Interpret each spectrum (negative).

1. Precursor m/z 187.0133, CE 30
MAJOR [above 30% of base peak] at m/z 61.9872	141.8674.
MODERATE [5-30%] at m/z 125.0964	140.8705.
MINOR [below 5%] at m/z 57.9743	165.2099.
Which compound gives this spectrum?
Reads as inorganic or metal-containing ion. (p = 0.80) The spectrum may be mixed. RT = 8.6 min

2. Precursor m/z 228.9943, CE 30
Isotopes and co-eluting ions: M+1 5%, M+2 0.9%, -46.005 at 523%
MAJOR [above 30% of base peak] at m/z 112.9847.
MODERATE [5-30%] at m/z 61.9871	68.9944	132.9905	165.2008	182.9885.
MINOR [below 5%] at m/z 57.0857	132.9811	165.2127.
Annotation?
Ion formula C4H3F6O4-; adduct and structure open. A better scan would help confirm this. RT = 8.7 min

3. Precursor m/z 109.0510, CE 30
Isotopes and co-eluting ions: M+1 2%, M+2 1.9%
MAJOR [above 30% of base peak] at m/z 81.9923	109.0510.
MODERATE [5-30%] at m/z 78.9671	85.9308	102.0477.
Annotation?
Tentative composition C3H9O4-. A better scan would help confirm this. Much of the strong signal is not assigned to this ion. RT = 8.7 min

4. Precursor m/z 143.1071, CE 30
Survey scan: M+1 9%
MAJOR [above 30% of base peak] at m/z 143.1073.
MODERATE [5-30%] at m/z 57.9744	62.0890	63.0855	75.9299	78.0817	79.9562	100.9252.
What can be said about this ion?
Reads as inorganic or metal-containing ion. A better scan would help confirm this. (p = 0.78). RT = 8.7 min

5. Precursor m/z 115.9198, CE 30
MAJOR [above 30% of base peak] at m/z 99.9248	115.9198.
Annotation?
Reads as inorganic or metal-containing ion. A better scan would help confirm this. (p = 0.77). RT = 8.7 min

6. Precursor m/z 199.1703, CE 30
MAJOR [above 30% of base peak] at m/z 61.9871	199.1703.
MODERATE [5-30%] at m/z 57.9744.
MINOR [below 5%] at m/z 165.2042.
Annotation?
Ion formula C12H23O2-; adduct and structure open. Much of the strong signal is not assigned to this ion. The spectrum may be mixed. RT = 8.8 min

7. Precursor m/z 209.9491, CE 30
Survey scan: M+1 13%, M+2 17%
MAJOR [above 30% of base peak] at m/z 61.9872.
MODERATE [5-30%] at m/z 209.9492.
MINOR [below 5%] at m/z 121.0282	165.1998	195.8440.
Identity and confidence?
Reads as inorganic or metal-containing ion. A better scan would help confirm this. (p = 0.78). RT = 8.8 min

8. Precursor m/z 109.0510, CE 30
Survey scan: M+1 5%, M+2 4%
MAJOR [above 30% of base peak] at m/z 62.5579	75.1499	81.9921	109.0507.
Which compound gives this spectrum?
Tentative composition C3H9O4-. A better scan would help confirm this. Much of the strong signal is not assigned to this ion. RT = 8.8 min

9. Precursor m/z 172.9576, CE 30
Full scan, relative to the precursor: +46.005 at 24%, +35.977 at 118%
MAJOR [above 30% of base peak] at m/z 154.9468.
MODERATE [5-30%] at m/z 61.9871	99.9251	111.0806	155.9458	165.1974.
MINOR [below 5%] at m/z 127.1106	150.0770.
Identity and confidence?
Reads as inorganic or metal-containing ion. (p = 0.80). RT = 8.9 min

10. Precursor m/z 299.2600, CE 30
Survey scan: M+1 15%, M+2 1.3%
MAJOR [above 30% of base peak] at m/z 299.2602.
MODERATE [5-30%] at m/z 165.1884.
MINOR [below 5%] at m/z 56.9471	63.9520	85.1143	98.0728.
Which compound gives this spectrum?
Tentative composition C18H35O3-. RT = 9.0 min

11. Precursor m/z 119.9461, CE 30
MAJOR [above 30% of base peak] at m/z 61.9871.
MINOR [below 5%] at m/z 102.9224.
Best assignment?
Reads as inorganic or metal-containing ion. (p = 0.65). RT = 9.0 min

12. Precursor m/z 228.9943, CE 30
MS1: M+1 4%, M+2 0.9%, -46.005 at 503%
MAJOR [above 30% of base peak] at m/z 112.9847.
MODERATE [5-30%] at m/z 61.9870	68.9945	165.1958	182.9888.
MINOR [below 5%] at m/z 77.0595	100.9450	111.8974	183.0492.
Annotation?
Ion formula C4H3F6O4-; adduct and structure open. A better scan would help confirm this. RT = 9.0 min

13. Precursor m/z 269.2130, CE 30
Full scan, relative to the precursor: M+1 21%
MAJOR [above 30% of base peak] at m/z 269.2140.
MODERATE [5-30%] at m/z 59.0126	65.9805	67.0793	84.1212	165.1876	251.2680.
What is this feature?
Tentative composition C16H29O3-. A better scan would help confirm this. RT = 9.0 min

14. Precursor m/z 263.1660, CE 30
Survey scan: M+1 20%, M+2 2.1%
MAJOR [above 30% of base peak] at m/z 219.1758 [C15H23O- loss of CO2]	263.1663 [precursor].
MODERATE [5-30%] at m/z 165.1836.
MINOR [below 5%] at m/z 77.9047	101.1396	207.8738.
What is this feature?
Tentative composition C16H23O3-. (p = 0.62). RT = 9.1 min.
Ranked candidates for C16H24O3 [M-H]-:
2-(3,5-ditert-butyl-4-hydroxyphenyl)acetic acid, CC(C)(C)c1cc(CC(=O)O)cc(C(C)(C)C)c1O: 0.26
not listed: 0.74

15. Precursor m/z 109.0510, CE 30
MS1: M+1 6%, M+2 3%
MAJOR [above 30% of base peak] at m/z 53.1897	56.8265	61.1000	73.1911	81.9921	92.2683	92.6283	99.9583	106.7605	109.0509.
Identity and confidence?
Tentative composition C3H9O4-. A better scan would help confirm this. Much of the strong signal is not assigned to this ion. RT = 9.1 min

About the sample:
Source: Homo sapiens
MS platform: Thermo Q Exactive Orbitrap
Material: cultured cells
Strain: 5637 bladder cancer cell line
Method: negative mode, reversed phase
Time: 24 h
Treatment: normoxia (control)
Sample metadata: chromatography: Reversed phase; Acquity UPLC HSS T3 (150 x 2.1mm,1.8um)
Data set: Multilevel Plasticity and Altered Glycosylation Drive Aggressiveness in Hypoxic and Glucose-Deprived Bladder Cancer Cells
